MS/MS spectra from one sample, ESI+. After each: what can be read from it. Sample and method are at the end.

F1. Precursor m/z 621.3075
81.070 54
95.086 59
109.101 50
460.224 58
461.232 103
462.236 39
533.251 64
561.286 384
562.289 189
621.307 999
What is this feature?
Ion C37H41N4O5+, likely [M+H]+ of C37H40N4O5; structure open. Likely class: Tetrapyrroles and derivatives. tR 6.0 min.
Peak assignments: 81.070 C6H9+ | 95.086 C7H11+ | 109.101 C8H13+ | 460.224 C27H30N3O4+ | 561.286 C35H37N4O3+ (loss of C2H4O2) | 621.307 C37H41N4O5+ precursor
Candidates for C37H40N4O5 [M+H]+, with the chance of each: 0.07 C=Cc1c(C)c2cc3nc(c4c5[nH]c(cc6nc(cc1[nH]2)C(C)=C6CC)c(C)c5C(=C)C4(O)C(=O)OC)C(CCC(=O)OCC)C3 | 0.06 CCC1=C(C)C2=NC1=CC1=C(C)C3=C(O)CC(=C4NC(=CC5=NC(=C2)C(C=CCOC(C)=O)=C5C)C(C)C4CCC(=O)OC)C3=N1 | 0.87 none of these

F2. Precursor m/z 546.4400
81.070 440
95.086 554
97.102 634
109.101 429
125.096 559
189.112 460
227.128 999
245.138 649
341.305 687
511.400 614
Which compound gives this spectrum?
Low-mass fragments fit 125.096 C8H13O+, 109.101 C8H13+, 97.102 C7H13+, 95.086 C7H11+, 81.070 C6H9+. tR 6.0 min.

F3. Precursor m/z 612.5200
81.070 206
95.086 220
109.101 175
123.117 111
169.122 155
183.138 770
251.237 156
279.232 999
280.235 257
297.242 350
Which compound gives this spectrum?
Ion C36H70NO6+, likely [M+NH4]+ of C36H66O6; structure open. A better scan would help confirm this. tR 6.0 min.
Peak assignments: 81.070 C6H9+ | 95.086 C7H11+ | 109.101 C8H13+ | 123.117 C9H15+ | 169.122 C10H17O2+ | 183.138 C11H19O2+ | 251.237 C17H31O+ | 279.232 C18H31O2+ | 297.242 C18H33O3+

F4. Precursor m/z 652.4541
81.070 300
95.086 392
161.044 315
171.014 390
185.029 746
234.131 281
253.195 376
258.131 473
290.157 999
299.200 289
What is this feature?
Low-mass fragments fit 95.086 C7H11+, 81.070 C6H9+. tR 6.0 min.

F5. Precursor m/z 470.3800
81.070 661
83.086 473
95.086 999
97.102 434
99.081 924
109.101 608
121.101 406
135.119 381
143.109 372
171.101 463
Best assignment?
Low-mass fragments fit 109.101 C8H13+, 99.081 C6H11O+, 97.102 C7H13+, 95.086 C7H11+, 83.086 C6H11+, 81.070 C6H9+. tR 6.0 min.

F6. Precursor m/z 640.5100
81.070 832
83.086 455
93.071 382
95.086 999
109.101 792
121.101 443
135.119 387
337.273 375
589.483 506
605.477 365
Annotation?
Low-mass fragments fit 109.101 C8H13+, 95.086 C7H11+, 83.086 C6H11+, 81.070 C6H9+. tR 6.0 min.

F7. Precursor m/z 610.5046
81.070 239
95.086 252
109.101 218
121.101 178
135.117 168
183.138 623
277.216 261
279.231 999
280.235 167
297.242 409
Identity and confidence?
Ion formula probably C36H68NO6+. tR 6.1 min.
Peak assignments: 81.070 C6H9+ | 95.086 C7H11+ | 109.101 C8H13+ | 183.138 C11H19O2+ | 277.216 C18H29O2+ | 279.231 C18H31O2+ | 297.242 C18H33O3+

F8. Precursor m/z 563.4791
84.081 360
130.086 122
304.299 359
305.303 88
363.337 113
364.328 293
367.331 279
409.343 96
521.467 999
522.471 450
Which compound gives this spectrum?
Ion formula probably C34H63N2O4+. tR 6.1 min.
Peak assignments: 84.081 C5H10N+ | 130.086 C6H12NO2+ | 304.299 C21H38N+ | 363.337 C23H43N2O+ | 367.331 C22H43N2O2+ | 409.343 C24H45N2O3+ | 521.467 C32H61N2O3+ (loss of C2H2O)

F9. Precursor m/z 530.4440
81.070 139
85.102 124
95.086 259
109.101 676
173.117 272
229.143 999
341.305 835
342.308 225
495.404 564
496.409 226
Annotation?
Ion formula probably C30H60NO6+. tR 6.2 min.
Peak assignments: 81.070 C6H9+ | 85.102 C6H13+ | 95.086 C7H11+ | 109.101 C8H13+ | 173.117 C9H17O3+ | 229.143 C12H21O4+ | 341.305 C21H41O3+ | 495.404 C30H55O5+ (loss of H2O + NH3)

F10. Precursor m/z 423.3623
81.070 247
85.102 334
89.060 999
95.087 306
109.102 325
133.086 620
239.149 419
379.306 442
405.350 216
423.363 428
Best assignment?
Ion formula probably C30H47O+. This ion alone may not settle the call. Much of the strong signal is not assigned to this ion. tR 6.2 min.

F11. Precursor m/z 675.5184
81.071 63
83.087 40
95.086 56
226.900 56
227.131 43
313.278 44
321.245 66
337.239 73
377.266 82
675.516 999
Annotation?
Low-mass fragments fit 95.086 C7H11+, 81.071 C6H9+. tR 6.3 min.

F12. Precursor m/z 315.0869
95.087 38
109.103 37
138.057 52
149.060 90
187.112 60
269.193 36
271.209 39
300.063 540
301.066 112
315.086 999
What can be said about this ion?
Ion C17H15O6+, likely [M+H]+ of C17H14O6; structure open. A better scan would help confirm this. tR 6.4 min.
Peak assignments: 149.060 C9H9O2+ | 300.063 C16H12O6+• | 315.086 C17H15O6+ precursor
Candidates for C17H14O6 [M+H]+, with the chance of each: 0.06 Ermanin, COc1ccc(-c2oc3cc(O)cc(O)c3c(=O)c2OC)cc1 | 0.04 Jaranol, COc1cc(O)c2c(=O)c(OC)c(-c3ccc(O)cc3)oc2c1 | 0.90 none of these

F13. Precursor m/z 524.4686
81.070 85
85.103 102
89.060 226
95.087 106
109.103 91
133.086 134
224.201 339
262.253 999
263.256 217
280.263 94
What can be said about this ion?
Tentatively the lipid Cer 32:2;O3 (C32H61NO4, [M+H]+). tR 6.4 min.
Peak assignments: 81.070 C6H9+ | 224.201 C14H26NO+ | 262.253 C18H32N+ | 280.263 C18H34NO+

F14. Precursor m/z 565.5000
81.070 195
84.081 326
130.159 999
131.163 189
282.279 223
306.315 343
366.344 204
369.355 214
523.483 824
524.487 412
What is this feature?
Low-mass fragments fit 130.159 C8H20N+, 84.081 C5H10N+, 81.070 C6H9+. Possible markers: 84.081 (lysine or pipecolate immonium). tR 6.4 min.

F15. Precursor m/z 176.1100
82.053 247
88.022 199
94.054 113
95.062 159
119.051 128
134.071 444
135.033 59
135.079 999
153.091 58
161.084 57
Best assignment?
No annotation. tR 6.4 min.

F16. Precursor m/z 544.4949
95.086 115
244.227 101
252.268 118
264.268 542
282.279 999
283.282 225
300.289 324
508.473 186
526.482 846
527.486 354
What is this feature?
Tentatively the lipid Cer 32:0;O4 (C32H65NO5, [M+H]+). tR 6.5 min.
Peak assignments: 95.086 C7H11+ | 244.227 C14H30NO2+ | 252.268 C17H34N+ | 264.268 C18H34N+ | 282.279 C18H36NO+ | 300.289 C18H38NO2+ | 508.473 C32H62NO3+ (loss of 2 H2O) | 526.482 C32H64NO4+ (loss of H2O)

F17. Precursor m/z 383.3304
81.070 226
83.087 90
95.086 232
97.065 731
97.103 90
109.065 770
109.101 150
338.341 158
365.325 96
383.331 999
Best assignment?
Ion formula probably C27H43O+. This ion alone may not settle the call. tR 6.5 min.
Peak assignments: 81.070 C6H9+ | 95.086 C7H11+ | 97.065 C6H9O+ | 109.065 C7H9O+ | 109.101 C8H13+ | 383.331 C27H43O+ precursor

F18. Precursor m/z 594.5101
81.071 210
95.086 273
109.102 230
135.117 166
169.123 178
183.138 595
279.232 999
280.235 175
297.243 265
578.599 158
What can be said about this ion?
Ion C36H68NO5+, likely [M+NH4]+ of C36H64O5; structure open. tR 6.5 min.
Peak assignments: 81.071 C6H9+ | 95.086 C7H11+ | 109.102 C8H13+ | 169.123 C10H17O2+ | 183.138 C11H19O2+ | 279.232 C18H31O2+ | 297.243 C18H33O3+

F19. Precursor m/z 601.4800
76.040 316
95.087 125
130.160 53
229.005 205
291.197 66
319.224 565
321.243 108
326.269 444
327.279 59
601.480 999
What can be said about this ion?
Low-mass fragments fit 76.040 C2H6NO2+. tR 6.7 min.

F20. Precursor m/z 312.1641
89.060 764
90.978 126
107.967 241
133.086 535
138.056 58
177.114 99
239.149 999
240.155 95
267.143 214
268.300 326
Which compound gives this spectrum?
Precursor loses CH3NO to 267.143. Low-mass fragments fit 89.060 C4H9O2+. Possible markers: 89.060 (polyethylene glycol unit). Formula candidates: C12H26NO8+ (score 0.16, explains 48%). tR 6.9 min.

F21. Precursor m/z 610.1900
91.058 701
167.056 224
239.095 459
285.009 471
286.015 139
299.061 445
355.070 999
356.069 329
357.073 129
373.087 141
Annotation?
Reads as siloxane background ion. tR 6.9 min.

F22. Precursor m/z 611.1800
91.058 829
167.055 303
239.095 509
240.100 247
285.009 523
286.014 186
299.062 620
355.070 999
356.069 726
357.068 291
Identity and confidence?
Reads as siloxane background ion. tR 7.0 min.

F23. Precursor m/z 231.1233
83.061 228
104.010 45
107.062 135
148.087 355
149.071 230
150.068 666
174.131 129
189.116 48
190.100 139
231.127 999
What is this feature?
Low-mass fragments fit 148.087 C8H10N3+, 83.061 C4H7N2+. tR 7.2 min.

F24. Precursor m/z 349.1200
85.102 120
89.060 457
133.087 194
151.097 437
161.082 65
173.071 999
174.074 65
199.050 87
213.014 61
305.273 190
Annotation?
Low-mass fragments fit 151.097 C6H15O4+, 89.060 C4H9O2+. Possible markers: 89.060 (polyethylene glycol unit). tR 7.3 min.

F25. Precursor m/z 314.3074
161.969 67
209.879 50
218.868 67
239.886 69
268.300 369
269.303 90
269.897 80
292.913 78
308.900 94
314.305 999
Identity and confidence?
Ion formula probably C19H40NO2+. tR 7.7 min.

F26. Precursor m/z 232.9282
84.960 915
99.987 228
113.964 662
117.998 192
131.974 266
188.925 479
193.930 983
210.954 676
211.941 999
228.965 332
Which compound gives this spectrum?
Reads as inorganic or metal-containing ion. tR 7.8 min.

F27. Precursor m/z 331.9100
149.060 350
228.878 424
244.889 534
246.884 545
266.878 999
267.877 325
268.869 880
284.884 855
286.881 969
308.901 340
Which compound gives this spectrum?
Reads as inorganic or metal-containing ion. tR 7.8 min.

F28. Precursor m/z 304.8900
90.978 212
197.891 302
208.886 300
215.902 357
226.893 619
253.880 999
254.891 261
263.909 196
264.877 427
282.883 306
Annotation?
Reads as inorganic or metal-containing ion. tR 8.1 min.

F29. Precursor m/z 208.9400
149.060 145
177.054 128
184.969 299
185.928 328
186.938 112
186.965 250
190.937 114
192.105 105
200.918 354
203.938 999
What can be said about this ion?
Reads as inorganic or metal-containing ion. tR 8.3 min.

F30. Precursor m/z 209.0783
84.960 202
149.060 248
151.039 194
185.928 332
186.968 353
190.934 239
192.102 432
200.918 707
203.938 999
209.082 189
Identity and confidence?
Ion formula probably C9H14NaO4+. This spectrum alone may not be enough to confirm it. Much of the strong signal is not assigned to this ion. tR 8.5 min.

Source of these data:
Organism listed for the study: Homo sapiens
MS platform: Q Exactive
Preparation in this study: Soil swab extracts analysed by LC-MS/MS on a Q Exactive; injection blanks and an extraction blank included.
Setting: pine forest
Health: post rupture
Time: 16 days since placement
Treatment: corpse decomposition
Material: soil beneath corpse left hip
Project: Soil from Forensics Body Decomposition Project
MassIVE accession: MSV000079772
